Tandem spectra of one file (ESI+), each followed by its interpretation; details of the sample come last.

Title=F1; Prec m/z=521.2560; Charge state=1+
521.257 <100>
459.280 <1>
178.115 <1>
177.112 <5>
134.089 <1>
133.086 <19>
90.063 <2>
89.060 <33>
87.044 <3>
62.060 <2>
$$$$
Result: C22H42NaO12+; most likely C22H42O12 as [M+Na]+. No structure assigned. This ion alone may not settle the call. Retention 2.7 min.
Peak assignments: 521.257: precursor | 177.112: C8H17O4+ | 89.060: C4H9O2+ | 87.044: C4H7O2+

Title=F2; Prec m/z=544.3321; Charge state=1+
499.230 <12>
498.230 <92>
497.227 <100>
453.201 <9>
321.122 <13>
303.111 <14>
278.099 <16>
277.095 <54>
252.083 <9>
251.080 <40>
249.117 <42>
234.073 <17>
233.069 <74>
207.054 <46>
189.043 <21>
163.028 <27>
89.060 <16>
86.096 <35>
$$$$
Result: Best ion formula, uncertain: C24H50NO12+. This scan alone may not settle the call. Retention 2.7 min.

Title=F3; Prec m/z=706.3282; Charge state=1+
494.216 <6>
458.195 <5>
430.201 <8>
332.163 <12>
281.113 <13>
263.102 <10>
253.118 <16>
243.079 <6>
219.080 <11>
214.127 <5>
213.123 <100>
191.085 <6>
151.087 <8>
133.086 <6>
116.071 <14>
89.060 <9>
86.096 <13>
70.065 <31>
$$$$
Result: By mass alone: 151.087 C8H11N2O+, 116.071 C5H10NO2+, 89.060 C4H9O2+, 86.096 C5H12N+, 70.065 C4H8N+. Retention 2.8 min.

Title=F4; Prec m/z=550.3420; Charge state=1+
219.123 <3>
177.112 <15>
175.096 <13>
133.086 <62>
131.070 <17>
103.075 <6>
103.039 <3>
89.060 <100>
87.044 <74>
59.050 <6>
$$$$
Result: C23H52NO13+; most likely C23H48O13 as [M+NH4]+. No structure assigned. Retention 2.9 min.
Peak assignments: 177.112: C8H17O4+ | 175.096: C8H15O4+ | 131.070: C6H11O3+ | 103.075: C5H11O2+ | 89.060: C4H9O2+ | 87.044: C4H7O2+ | 59.050: C3H7O+

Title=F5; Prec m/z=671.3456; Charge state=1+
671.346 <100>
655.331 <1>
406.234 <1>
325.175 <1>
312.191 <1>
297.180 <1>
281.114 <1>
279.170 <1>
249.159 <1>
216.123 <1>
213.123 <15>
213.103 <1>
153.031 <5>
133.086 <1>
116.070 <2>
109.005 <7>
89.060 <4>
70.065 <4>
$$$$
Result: By mass alone: 116.070 C5H10NO2+, 89.060 C4H9O2+, 70.065 C4H8N+. Candidate ion formulas, none certain: C41H48N2NaO5+ (score 0.40, explains 95%). Retention 2.8 min.

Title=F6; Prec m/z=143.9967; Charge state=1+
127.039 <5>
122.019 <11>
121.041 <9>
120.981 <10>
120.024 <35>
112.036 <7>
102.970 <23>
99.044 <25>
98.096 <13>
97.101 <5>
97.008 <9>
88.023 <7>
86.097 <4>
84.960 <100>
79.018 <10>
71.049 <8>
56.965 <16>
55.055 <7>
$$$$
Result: Reads as inorganic or metal-containing ion. Retention 2.7 min.

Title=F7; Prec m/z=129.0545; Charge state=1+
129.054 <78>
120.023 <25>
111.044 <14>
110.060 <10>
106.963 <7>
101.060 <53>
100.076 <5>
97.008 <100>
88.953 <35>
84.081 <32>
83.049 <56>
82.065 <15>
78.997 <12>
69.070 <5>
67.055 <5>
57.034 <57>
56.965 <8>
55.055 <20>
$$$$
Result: Losses from the precursor: H2O to 111.044, CO to 101.060, CH2O2 to 83.049, C2H2O3 to 55.055. By mass alone: 111.044 C6H7O2+, 101.060 C5H9O2+, 83.049 C5H7O+, 69.070 C5H9+, 57.034 C3H5O+, 55.055 C4H7+. Retention 2.8 min.

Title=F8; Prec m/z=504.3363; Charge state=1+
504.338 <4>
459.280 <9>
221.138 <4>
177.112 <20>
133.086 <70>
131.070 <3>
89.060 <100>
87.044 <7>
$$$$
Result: [M+NH4]+ of C22H46O11; best candidate, uncertain: CCOCCOCCOCCOCCOCCOCCOCCOCCOCCOCCO. Class: Organooxygen compounds. Retention 2.7 min.
Structure candidates for C22H46O11 [M+NH4]+, most likely first: CCOCCOCCOCCOCCOCCOCCOCCOCCOCCOCCO, p=64% | OCCOCCOCCOCCOCCCCOCCOCCOCCOCCOCCO, p=3% | other, p=33%
Peak assignments: 504.338: precursor | 459.280: C20H43O11+ | 177.112: C8H17O4+ | 89.060: C4H9O2+ | 87.044: C4H7O2+

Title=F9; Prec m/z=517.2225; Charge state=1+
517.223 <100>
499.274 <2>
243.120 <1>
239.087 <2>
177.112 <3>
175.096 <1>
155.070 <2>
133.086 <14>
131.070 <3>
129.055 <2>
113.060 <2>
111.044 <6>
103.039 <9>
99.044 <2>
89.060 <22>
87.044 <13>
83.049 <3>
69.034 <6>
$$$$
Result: Candidate ion formulas, none certain: C31H33O7+ (score 0.53, explains 90%); C19H37N2O14+ (score 0.26, explains 94%). The first would be C31H32O7 as [M+H]+. If C31H33O7+: fragments: 175.096 C8H15O4+, 155.070 C8H11O3+, 131.070 C6H11O3+, 129.055 C6H9O3+, 113.060 C6H9O2+, 111.044 C6H7O2+, 103.039 C4H7O3+, 99.044 C5H7O2+, 87.044 C4H7O2+, 83.049 C5H7O+, 69.034 C4H5O+. Retention 2.8 min.

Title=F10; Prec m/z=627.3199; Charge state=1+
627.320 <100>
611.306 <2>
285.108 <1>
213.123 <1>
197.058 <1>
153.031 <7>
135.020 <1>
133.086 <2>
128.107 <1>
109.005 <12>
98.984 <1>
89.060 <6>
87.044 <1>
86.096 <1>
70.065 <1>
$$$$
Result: By mass alone: 128.107 C7H14NO+, 89.060 C4H9O2+, 87.044 C4H7O2+, 86.096 C5H12N+, 70.065 C4H8N+. Retention 2.7 min.

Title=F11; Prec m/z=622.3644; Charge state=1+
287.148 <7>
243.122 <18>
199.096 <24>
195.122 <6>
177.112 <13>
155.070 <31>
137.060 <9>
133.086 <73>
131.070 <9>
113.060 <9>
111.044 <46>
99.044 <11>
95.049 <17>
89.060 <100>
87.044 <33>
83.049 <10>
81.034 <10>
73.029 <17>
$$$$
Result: C26H56NO15+; most likely C26H52O15 as [M+NH4]+. No structure assigned. This scan alone may not settle the call. Retention 2.7 min.
Peak assignments: 287.148: C14H23O6+ | 243.122: C12H19O5+ | 199.096: C10H15O4+ | 195.122: C8H19O5+ | 177.112: C8H17O4+ | 155.070: C8H11O3+ | 137.060: C8H9O2+ | 131.070: C6H11O3+ | 113.060: C6H9O2+ | 111.044: C6H7O2+ | 99.044: C5H7O2+ | 95.049: C6H7O+ | 89.060: C4H9O2+ | 87.044: C4H7O2+ | 83.049: C5H7O+ | 81.034: C5H5O+ | 73.029: C3H5O2+

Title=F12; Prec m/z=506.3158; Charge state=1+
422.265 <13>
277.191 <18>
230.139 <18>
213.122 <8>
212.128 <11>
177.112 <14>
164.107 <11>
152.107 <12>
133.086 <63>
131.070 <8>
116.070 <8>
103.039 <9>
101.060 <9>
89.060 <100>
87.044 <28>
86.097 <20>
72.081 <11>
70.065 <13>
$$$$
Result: The ion is C21H48NO12+. This scan alone may not settle the call. Retention 2.6 min.
Peak assignments: 230.139: C11H20NO4+ | 212.128: C11H18NO3+ | 177.112: C8H17O4+ | 164.107: C10H14NO+ | 152.107: C9H14NO+ | 131.070: C6H11O3+ | 103.039: C4H7O3+ | 101.060: C5H9O2+ | 89.060: C4H9O2+ | 87.044: C4H7O2+

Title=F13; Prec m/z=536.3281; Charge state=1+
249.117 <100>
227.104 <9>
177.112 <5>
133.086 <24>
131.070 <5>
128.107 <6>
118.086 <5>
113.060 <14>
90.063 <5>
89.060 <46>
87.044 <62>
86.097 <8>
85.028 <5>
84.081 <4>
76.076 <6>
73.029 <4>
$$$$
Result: Best ion formula, uncertain: C22H50NO13+. This ion alone may not settle the call. Retention 2.7 min.
Peak assignments: 177.112: C8H17O4+ | 131.070: C6H11O3+ | 113.060: C6H9O2+ | 89.060: C4H9O2+ | 87.044: C4H7O2+ | 85.028: C4H5O2+

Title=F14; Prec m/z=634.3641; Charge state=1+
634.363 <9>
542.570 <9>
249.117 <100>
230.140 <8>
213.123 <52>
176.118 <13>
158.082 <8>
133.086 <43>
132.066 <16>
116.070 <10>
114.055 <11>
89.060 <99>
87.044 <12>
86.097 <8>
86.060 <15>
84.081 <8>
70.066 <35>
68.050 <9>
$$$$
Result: By mass alone: 158.082 C7H12NO3+, 132.066 C5H10NO3+, 116.070 C5H10NO2+, 114.055 C5H8NO2+, 89.060 C4H9O2+, 87.044 C4H7O2+, 86.097 C5H12N+, 86.060 C4H8NO+, 84.081 C5H10N+, 70.066 C4H8N+, 68.050 C4H6N+. Retention 2.7 min.

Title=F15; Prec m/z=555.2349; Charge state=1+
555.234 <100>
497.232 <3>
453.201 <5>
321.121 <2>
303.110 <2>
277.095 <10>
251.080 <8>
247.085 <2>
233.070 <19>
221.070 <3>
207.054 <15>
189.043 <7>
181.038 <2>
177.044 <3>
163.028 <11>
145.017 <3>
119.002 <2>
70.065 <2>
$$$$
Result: By mass alone: 70.065 C4H8N+. Retention 2.9 min.

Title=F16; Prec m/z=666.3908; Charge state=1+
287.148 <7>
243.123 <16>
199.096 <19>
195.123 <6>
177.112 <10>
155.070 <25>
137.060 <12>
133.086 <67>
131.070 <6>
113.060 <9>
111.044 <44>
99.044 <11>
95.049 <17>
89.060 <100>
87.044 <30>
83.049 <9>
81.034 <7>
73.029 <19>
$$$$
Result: By mass alone: 155.070 C8H11O3+, 131.070 C6H11O3+, 113.060 C6H9O2+, 111.044 C6H7O2+, 99.044 C5H7O2+, 95.049 C6H7O+, 89.060 C4H9O2+, 87.044 C4H7O2+, 83.049 C5H7O+, 81.034 C5H5O+, 73.029 C3H5O2+. Candidate ion formulas, none certain: C28H60NO16+ (score 0.26, explains 100%). Retention 2.8 min.

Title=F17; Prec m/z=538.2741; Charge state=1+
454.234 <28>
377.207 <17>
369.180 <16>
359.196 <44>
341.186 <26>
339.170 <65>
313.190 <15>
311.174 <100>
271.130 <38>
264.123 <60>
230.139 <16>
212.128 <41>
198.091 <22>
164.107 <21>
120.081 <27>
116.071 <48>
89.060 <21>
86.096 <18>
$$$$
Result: C26H40N3O9+; most likely C26H39N3O9 as [M+H]+. No structure assigned. Retention 2.8 min.
Structure candidates for C26H39N3O9 [M+H]+, most likely first: CC(C)CC(NCC(=O)C(O)C(O)C(O)CO)C(=O)NC(Cc1ccccc1)C(=O)N1CCCC1C(=O)O (in silico), p=10% | other, p=90%
Peak assignments: 454.234: C25H32N3O5+ | 377.207: C20H29N2O5+ | 369.180: C18H27NO7+• | 359.196: C20H27N2O4+ | 341.186: C20H25N2O3+ | 313.190: C19H25N2O2+ | 311.174: C19H23N2O2+ | 271.130: C12H19N2O5+ | 264.123: C14H18NO4+ | 230.139: C11H20NO4+ | 212.128: C11H18NO3+ | 198.091: C13H12NO+ | 164.107: C10H14NO+ | 120.081: C8H10N+ | 116.071: C5H10NO2+ | 89.060: C4H9O2+ | 86.096: C5H12N+

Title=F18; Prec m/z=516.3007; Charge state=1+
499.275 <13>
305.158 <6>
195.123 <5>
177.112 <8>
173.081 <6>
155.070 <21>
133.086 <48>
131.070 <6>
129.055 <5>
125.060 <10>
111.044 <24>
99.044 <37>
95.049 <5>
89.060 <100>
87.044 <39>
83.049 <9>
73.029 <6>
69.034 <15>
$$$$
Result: Best ion formula, uncertain: C22H46NO12+. Retention 2.7 min.
Structure candidates for C22H42O12 [M+NH4]+, most likely first: OCCOCCOCCOCCOC1COC2C(OCCOCCOCCOCCO)COC12, p=28% | O=C(CCCCC(=O)OCCOCCOCCOCCO)OCCOCCOCCOCCO, p=6% | OCCOCCOCCOCCOCCOC1COC2C(OCCOCCOCCO)COC12 (in silico), p=3% | other, p=63%
Peak assignments: 499.275: C22H43O12+ | 195.123: C8H19O5+ | 177.112: C8H17O4+ | 173.081: C8H13O4+ | 155.070: C8H11O3+ | 131.070: C6H11O3+ | 129.055: C6H9O3+ | 125.060: C7H9O2+ | 111.044: C6H7O2+ | 99.044: C5H7O2+ | 95.049: C6H7O+ | 89.060: C4H9O2+ | 87.044: C4H7O2+ | 83.049: C5H7O+ | 73.029: C3H5O2+ | 69.034: C4H5O+

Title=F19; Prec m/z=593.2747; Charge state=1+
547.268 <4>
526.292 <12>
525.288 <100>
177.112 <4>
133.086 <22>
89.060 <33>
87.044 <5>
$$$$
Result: By mass alone: 89.060 C4H9O2+, 87.044 C4H7O2+. Retention 2.9 min.

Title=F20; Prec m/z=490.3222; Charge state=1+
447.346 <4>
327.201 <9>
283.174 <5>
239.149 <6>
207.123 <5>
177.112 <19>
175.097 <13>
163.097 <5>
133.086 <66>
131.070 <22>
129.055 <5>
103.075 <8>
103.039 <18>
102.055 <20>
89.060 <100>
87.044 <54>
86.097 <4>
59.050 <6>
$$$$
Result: [M+NH4]+ of C21H44O11; best candidate, uncertain: COCCOCCOCCOCCOCCOCCOCCOCCOCCOCCO. Class: Organooxygen compounds. Retention 2.7 min.
Structure candidates for C21H44O11 [M+NH4]+, most likely first: COCCOCCOCCOCCOCCOCCOCCOCCOCCOCCO, p=51% | other, p=49%
Peak assignments: 327.201: C14H31O8+ | 283.174: C12H27O7+ | 239.149: C10H23O6+ | 207.123: C9H19O5+ | 177.112: C8H17O4+ | 175.097: C8H15O4+ | 163.097: C7H15O4+ | 131.070: C6H11O3+ | 129.055: C6H9O3+ | 103.075: C5H11O2+ | 103.039: C4H7O3+ | 89.060: C4H9O2+ | 87.044: C4H7O2+ | 59.050: C3H7O+

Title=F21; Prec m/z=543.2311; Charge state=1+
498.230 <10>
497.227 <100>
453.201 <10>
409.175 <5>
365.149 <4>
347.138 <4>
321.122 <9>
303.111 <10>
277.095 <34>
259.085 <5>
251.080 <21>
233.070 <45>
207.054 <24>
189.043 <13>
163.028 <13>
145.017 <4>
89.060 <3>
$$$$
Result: Best ion formula, uncertain: C26H36N2NaO9+. This ion alone may not settle the call. Retention 2.7 min.
Peak assignments: 497.227: C25H34N2NaO7+ | 365.149: C19H22N2NaO4+ | 321.122: C17H18N2NaO3+ | 303.111: C17H16N2NaO2+ | 277.095: C15H14N2NaO2+ | 259.085: C15H12N2NaO+ | 251.080: C13H12N2NaO2+ | 233.070: C13H10N2NaO+

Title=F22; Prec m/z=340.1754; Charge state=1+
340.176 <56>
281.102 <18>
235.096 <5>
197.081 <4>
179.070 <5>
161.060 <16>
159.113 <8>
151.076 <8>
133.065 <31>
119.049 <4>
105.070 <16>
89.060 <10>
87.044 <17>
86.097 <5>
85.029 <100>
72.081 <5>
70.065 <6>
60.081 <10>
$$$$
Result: Tentatively the lipid CAR 10:4;O2 (C17H25NO6, [M+H]+). Retention 2.6 min.
Peak assignments: 340.176: precursor | 281.102: C14H17O6+ | 235.096: C13H15O4+ | 179.070: C10H11O3+ | 161.060: C10H9O2+ | 151.076: C9H11O2+ | 133.065: C9H9O+ | 119.049: C8H7O+ | 105.070: C8H9+ | 89.060: C4H9O2+ | 87.044: C4H7O2+ | 86.097: C5H12N+ | 85.029: C4H5O2+ | 72.081: C4H10N+ | 70.065: C4H8N+ | 60.081: C3H10N+

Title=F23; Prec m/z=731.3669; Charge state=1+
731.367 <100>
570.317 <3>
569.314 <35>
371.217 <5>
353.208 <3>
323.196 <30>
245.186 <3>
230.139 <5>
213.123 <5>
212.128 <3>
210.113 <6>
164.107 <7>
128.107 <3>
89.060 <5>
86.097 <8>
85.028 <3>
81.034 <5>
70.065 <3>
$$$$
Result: Losses from the precursor: C6H10O5 to 569.314. By mass alone: 128.107 C7H14NO+, 89.060 C4H9O2+, 86.097 C5H12N+, 85.028 C4H5O2+, 81.034 C5H5O+, 70.065 C4H8N+. Retention 2.8 min.

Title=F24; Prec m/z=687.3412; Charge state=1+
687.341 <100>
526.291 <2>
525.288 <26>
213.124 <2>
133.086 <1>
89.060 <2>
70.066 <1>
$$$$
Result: C28H56NaO17+; most likely C28H56O17 as [M+Na]+. No structure assigned. Retention 2.7 min.
Structure candidates for C28H56O17 [M+Na]+, most likely first: OCCOCCOCCOCCOCCOCCOCCOCCOCCOCCOCCOC1OC(CO)C(O)C(O)C1O (in silico), p=18% | other, p=82%
Peak assignments: 687.341: precursor | 525.288: C22H46NaO12+ | 89.060: C4H9O2+

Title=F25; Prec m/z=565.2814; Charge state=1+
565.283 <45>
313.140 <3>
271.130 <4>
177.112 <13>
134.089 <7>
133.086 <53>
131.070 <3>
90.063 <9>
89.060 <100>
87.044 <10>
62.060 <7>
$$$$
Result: C24H46NaO13+; most likely C24H46O13 as [M+Na]+. No structure assigned. This ion alone may not settle the call. Retention 2.8 min.
Peak assignments: 565.283: precursor | 177.112: C8H17O4+ | 89.060: C4H9O2+ | 87.044: C4H7O2+

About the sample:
Source: Homo sapiens
Instrument: Q Exactive
Study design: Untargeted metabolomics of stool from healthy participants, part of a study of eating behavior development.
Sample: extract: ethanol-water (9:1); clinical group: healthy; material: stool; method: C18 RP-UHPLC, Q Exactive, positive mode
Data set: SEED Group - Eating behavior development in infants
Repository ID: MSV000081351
